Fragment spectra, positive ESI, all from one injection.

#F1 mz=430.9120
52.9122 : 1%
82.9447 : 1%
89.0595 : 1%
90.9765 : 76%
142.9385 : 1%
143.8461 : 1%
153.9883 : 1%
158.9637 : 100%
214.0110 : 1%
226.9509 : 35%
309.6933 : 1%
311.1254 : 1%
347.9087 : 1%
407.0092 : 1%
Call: Reads as salt cluster ion (C6H6O12Na7+). Confidence 0.84. RT 1253 s.

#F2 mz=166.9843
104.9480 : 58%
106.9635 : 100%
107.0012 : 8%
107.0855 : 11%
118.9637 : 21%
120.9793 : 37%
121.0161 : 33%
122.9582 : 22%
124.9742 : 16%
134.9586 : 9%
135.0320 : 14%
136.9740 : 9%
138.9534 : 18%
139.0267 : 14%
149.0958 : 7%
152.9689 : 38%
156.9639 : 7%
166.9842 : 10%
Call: Likely inorganic or metal-containing ion. Confidence 0.80. RT 1249 s.

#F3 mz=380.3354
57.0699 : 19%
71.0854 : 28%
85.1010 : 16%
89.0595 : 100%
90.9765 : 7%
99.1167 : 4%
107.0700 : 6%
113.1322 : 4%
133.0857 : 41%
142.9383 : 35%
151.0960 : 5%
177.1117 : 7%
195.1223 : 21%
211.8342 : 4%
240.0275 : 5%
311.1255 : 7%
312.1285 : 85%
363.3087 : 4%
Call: Peaks explained: 195.1223 C8H19O5+, 71.0854 C5H11+, 57.0699 C4H9+. [M+NH4]+ of C20H42O5; a weak lead is 3,6,9,12-Tetraoxatetracosan-1-ol, CCCCCCCCCCCCOCCOCCOCCOCCO or something close to it. Confidence 0.66. RT 1250 s.
Structure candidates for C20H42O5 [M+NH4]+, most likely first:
3,6,9,12-Tetraoxatetracosan-1-ol, CCCCCCCCCCCCOCCOCCOCCOCCO 66%
2-[2-[2-[2-(3-methylundecoxy)ethoxy]ethoxy]ethoxy]ethanol, CCCCCCCCC(C)CCOCCOCCOCCOCCO 5%
2-[2-[2-[2-(5-methylundecoxy)ethoxy]ethoxy]ethoxy]ethanol, CCCCCCC(C)CCCCOCCOCCOCCOCCO 3%
other 26%

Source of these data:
Mass spectrometer: Q Exactive HF
Sample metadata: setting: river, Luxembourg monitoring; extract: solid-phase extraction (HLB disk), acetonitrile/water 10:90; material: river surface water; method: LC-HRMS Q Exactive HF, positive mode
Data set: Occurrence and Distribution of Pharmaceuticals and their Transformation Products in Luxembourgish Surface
